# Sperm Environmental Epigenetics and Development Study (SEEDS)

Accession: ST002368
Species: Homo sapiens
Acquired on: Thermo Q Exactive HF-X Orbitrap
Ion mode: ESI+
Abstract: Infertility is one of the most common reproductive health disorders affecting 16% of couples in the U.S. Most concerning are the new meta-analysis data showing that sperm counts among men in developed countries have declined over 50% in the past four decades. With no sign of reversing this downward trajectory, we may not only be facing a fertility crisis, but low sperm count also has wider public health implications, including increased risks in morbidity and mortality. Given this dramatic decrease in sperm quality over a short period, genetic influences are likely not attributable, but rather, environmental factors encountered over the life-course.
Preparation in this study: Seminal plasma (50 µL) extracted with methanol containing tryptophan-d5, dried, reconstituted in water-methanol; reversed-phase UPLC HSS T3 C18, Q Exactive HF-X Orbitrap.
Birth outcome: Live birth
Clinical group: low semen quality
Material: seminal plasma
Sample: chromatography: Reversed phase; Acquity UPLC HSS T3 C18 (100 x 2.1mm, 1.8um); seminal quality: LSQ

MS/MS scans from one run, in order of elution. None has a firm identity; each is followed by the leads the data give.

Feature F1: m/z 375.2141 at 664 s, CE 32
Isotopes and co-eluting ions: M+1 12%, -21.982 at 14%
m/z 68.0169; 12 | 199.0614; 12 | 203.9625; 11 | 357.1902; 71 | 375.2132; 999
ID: Best ion formula, uncertain: C20H32NaO5+.

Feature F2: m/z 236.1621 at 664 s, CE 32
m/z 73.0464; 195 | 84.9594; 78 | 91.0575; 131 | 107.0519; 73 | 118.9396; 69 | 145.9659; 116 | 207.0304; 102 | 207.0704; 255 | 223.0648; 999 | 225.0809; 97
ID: Likely siloxane background ion. The spectrum may be mixed.

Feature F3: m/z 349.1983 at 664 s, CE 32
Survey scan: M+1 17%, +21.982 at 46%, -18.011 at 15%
m/z 165.0918; 8 [C10H13O2+] | 287.1971; 11 | 313.1732; 7 | 317.2142; 8 | 331.1882; 86 [C18H28NaO4+ loss of H2O] | 349.1975; 999 [C18H30NaO5+ (precursor)]
ID: Best ion formula, uncertain: C18H30NaO5+.

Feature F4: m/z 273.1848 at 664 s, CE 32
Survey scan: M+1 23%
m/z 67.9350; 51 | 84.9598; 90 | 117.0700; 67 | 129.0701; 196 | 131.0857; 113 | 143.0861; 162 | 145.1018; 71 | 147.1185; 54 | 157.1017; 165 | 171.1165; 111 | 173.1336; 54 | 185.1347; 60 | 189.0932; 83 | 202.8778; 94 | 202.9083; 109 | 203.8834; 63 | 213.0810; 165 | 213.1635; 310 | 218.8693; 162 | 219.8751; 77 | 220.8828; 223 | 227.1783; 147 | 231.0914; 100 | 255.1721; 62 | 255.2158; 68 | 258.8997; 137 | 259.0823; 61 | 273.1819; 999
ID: Mass differences fit CH2O2 to 227.1783, C2H4O2 to 213.1635. Small ions: 171.1165 C13H15+, 157.1017 C12H13+, 145.1018 C11H13+, 143.0861 C11H11+, 131.0857 C10H11+, 129.0701 C10H9+, 117.0700 C9H9+.

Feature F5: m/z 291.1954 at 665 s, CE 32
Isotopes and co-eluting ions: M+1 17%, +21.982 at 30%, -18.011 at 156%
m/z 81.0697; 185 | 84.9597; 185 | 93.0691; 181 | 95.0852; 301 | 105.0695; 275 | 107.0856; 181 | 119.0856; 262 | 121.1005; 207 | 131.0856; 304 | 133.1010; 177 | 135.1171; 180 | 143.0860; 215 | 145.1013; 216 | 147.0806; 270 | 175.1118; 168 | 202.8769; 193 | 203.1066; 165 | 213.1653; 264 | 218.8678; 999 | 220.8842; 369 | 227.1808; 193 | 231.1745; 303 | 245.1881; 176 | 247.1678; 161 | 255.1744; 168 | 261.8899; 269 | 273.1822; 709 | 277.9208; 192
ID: Mass differences fit 2 H2O to 255.1744, C2H4O2 to 231.1745. Small ions: 145.1013 C11H13+, 143.0860 C11H11+, 135.1171 C10H15+, 133.1010 C10H13+, 131.0856 C10H11+, 119.0856 C9H11+, 107.0856 C8H11+, 105.0695 C8H9+, 95.0852 C7H11+, 81.0697 C6H9+.

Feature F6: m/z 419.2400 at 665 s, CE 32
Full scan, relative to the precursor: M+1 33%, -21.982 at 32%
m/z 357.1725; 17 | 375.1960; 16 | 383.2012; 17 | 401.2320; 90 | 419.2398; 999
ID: C22H36NaO6+; most likely C22H36O6 as [M+Na]+. No structure assigned.

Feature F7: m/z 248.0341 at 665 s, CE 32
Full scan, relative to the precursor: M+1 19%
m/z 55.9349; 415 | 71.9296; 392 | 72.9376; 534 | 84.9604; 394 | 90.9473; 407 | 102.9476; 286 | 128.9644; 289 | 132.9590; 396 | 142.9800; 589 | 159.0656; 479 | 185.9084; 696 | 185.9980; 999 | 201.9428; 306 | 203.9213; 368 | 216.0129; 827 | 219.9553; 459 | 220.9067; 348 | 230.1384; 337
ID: Likely inorganic or metal-containing ion.

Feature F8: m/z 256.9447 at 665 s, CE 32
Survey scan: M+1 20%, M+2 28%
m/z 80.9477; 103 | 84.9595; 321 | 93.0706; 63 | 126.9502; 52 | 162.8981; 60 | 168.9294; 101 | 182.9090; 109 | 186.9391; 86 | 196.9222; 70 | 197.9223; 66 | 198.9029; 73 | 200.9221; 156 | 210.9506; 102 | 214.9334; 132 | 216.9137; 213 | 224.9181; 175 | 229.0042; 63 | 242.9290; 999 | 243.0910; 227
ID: Likely inorganic or metal-containing ion.
